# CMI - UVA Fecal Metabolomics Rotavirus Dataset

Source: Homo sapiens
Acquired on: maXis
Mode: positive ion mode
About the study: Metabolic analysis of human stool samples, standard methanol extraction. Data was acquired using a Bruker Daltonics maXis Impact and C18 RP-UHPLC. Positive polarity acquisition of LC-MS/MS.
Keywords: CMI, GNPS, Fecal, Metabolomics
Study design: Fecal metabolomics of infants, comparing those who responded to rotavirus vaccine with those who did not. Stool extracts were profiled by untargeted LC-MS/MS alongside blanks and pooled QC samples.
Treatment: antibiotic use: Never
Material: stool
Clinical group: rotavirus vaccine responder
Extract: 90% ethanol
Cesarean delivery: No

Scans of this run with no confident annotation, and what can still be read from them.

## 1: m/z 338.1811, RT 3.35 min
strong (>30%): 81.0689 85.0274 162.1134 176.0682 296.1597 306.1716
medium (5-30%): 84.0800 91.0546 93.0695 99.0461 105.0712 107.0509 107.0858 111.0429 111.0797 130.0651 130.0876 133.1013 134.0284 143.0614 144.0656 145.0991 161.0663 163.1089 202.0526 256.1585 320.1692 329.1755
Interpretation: Neutral losses: H2O to 320.1692. Low-mass fragments fit 162.1134 C7H16NO3+, 144.0656 C6H10NO3+, 133.1013 C10H13+, 130.0651 C9H8N+, 107.0858 C8H11+, 91.0546 C7H7+. Possible markers: 130.0651 (indole methylene), 91.0546 (benzyl or tropylium).

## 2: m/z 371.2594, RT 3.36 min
strong (>30%): 353.2494 [C24H33O2+] 371.2591 [C24H35O3+ (precursor)]
medium (5-30%): 93.0702 [C7H9+] 95.0859 [C7H11+] 143.0859 [C11H11+] 145.1023 [C11H13+] 157.1011 [C12H13+] 159.1170 [C12H15+] 169.1015 [C13H13+] 175.1103 199.1508 209.1330 [C16H17+] 211.1503 237.1634 [C18H21+] 245.1535 [C16H21O2+] 252.1913 317.2266 [C24H29+] 335.2397 336.2449 354.2526 355.2601
weak (<5%): 107.0863 [C8H11+] 131.0850 [C10H11+] 181.1049 183.1183 [C14H15+] 225.1635 [C17H21+] 253.1631 271.1709 [C18H23O2+]
Interpretation: Likely formula C24H38O5 ([M+H-2H2O]+, ion C24H35O3+). Likely class: Steroids and steroid derivatives.
Candidates for C24H38O5 [M+H-2H2O]+, with the chance of each: CC(CCC(=O)O)C1CCC2C3C(=CC(O)C12C)C1(C)CCC(O)CC1CC3O: 0.12; CC(CCC(=O)O)C1CCC2C3C(=O)C(O)C4CC(O)CCC4(C)C3CCC12C: 0.10; CC(CCC(=O)O)C1CCC2C3C(O)C=C4CC(O)CCC4(C)C3C(O)CC12C: 0.03; something else: 0.75

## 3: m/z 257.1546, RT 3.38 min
strong (>30%): 81.0697 [C6H9+] 85.0284 [C4H5O2+] 162.1127
medium (5-30%): 79.0545 [C6H7+] 83.0851 [C6H11+] 86.0321 88.0385 91.0538 [C7H7+] 93.0687 95.0857 [C7H11+] 97.1001 104.9997 105.0706 [C8H9+] 107.0493 [C7H7O+] 107.0854 [C8H11+] 109.1011 [C8H13+] 119.0860 [C9H11+] 129.0768 133.0664 144.1021 148.0900 149.1325 [C11H17+] 155.0995 163.1162 165.0915 [C10H13O2+] 168.0669 169.1158
weak (<5%): 135.1172 [C10H15+]
Interpretation: Ion formula probably C17H21O2+. A better scan would help confirm this.

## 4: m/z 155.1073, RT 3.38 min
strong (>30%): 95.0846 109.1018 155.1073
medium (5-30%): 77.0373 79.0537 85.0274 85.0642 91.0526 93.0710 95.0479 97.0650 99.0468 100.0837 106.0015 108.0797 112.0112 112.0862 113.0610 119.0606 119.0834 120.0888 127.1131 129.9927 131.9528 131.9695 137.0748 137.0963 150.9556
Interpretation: Composition C9H15O2+; not identified further. A better scan would help confirm this.

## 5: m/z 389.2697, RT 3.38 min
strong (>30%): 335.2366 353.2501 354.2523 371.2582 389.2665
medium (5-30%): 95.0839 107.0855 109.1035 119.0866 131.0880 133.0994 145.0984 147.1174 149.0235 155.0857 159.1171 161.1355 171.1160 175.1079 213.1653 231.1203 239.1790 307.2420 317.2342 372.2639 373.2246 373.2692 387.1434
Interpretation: Composition C24H37O4+; not identified further.

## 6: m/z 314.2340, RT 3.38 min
strong (>30%): 85.0282 [C4H5O2+] 149.0599 [C9H9O2+] 314.2330 [C17H32NO4+ (precursor)]
medium (5-30%): 105.0324 157.0483 157.0762 182.0845 183.0913 197.1323 [C15H17+] 209.1177 212.0922 227.1173 255.1142 255.1623 287.1359 312.2254
weak (<5%): 86.0356 144.1003 181.0762 210.0921 239.0817 269.1276 270.1852 294.2109 297.1230
Interpretation: Composition C17H32NO4+; not identified further. A better scan would help confirm this.

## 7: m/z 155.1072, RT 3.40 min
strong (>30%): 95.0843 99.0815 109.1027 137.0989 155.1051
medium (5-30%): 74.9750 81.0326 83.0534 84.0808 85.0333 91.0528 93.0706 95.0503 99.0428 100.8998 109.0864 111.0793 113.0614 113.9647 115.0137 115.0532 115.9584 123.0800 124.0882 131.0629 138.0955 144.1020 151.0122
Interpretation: Low-mass fragments fit 93.0706 C7H9+, 84.0808 C5H10N+.

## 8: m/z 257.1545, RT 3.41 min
strong (>30%): 85.0278 [C4H5O2+] 88.0387 162.1125
medium (5-30%): 79.0538 [C6H7+] 81.0699 [C6H9+] 83.0847 86.9911 91.0544 [C7H7+] 93.0702 [C7H9+] 95.0861 [C7H11+] 97.1013 [C7H13+] 103.0401 105.0005 105.0703 [C8H9+] 107.0491 [C7H7O+] 107.0860 [C8H11+] 109.1008 [C8H13+] 119.0857 [C9H11+] 121.0650 [C8H9O+] 133.0648 [C9H9O+] 135.0814 [C9H11O+] 144.1030 145.0639 148.0912 155.0992 163.1150 169.1151 257.1566 [C17H21O2+ (precursor)]
Interpretation: Ion formula probably C17H21O2+. A better scan would help confirm this.

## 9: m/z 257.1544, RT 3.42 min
strong (>30%): 85.0282 [C4H5O2+] 162.1115
medium (5-30%): 79.0550 [C6H7+] 81.0687 86.9886 88.0394 91.0532 93.0713 95.0850 [C7H11+] 97.1005 [C7H13+] 105.0029 105.0695 [C8H9+] 107.0490 [C7H7O+] 109.1014 [C8H13+] 111.1190 119.0865 [C9H11+] 121.0652 [C8H9O+] 129.0787 144.1001 145.0653 [C10H9O+] 147.1157 148.0932 149.0979 155.0979 158.0729 168.0680 169.1154 231.1312
Interpretation: Ion formula probably C17H21O2+. A better scan would help confirm this.

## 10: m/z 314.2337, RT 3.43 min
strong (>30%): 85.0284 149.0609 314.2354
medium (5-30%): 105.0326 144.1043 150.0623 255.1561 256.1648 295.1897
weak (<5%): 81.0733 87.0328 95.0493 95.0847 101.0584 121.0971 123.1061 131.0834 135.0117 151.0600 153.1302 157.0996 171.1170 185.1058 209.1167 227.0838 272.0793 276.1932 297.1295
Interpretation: Low-mass fragments fit 85.0284 C4H5O2+.

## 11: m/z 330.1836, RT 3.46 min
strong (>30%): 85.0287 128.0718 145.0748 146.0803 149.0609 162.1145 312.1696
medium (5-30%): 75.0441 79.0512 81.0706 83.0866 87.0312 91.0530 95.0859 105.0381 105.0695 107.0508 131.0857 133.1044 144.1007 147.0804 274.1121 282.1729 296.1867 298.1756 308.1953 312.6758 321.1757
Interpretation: Low-mass fragments fit 131.0857 C10H11+, 95.0859 C7H11+, 85.0287 C4H5O2+, 81.0706 C6H9+, 75.0441 C3H7O2+.

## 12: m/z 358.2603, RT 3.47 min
strong (>30%): 358.2607 [C19H36NO5+ (precursor)]
medium (5-30%): 81.0696 [C6H9+] 85.0281 [C4H5O2+] 95.0858 [C7H11+] 137.1331 [C10H17+] 155.1445 356.2485
weak (<5%): 83.0853 [C6H11+] 85.0646 [C5H9O+] 97.0636 99.0801 [C6H11O+] 103.0368 107.0861 [C8H11+] 109.0983 111.0457 121.1002 135.1200 144.0996 145.0487 155.1124 156.1462 159.1192 163.0755 [C10H11O2+] 195.1403 263.0865 299.1880 300.1873 311.1582
Interpretation: Ion formula probably C19H36NO5+. A better scan would help confirm this.

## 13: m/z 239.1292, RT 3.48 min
strong (>30%): 105.0336 [C7H5O+] 163.0767 [C10H11O2+]
medium (5-30%): 106.0364 164.0801
Interpretation: Likely formula C13H18O4 ([M+H]+, ion C13H19O4+). Likely class: Benzene and substituted derivatives. A better scan would help confirm this.
Candidates for C13H18O4 [M+H]+, with the chance of each: 1-(2-hydroxypropoxy)propan-2-yl benzoate, CC(O)COCC(C)OC(=O)c1ccccc1: 0.17; 1-(1-hydroxypropan-2-yloxy)propan-2-yl benzoate, CC(CO)OCC(C)OC(=O)c1ccccc1: 0.08; 2-(2-hydroxypropoxy)propyl benzoate, CC(O)COC(C)COC(=O)c1ccccc1: 0.08; 3-(3-hydroxypropoxy)propyl benzoate, O=C(OCCCOCCCO)c1ccccc1: 0.05; 2-(1-hydroxypropan-2-yloxy)propyl benzoate, CC(CO)OC(C)COC(=O)c1ccccc1: 0.04; something else: 0.58

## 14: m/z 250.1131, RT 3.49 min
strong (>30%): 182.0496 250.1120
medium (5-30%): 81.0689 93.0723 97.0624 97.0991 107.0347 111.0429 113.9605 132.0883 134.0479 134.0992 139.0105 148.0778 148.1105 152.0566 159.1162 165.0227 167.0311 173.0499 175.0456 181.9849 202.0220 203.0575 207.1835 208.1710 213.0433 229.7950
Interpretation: Ion formula probably C11H16N5S+.

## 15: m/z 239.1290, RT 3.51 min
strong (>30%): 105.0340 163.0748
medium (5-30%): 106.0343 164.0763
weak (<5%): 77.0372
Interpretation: Composition C13H19O4+; not identified further. A better scan would help confirm this.
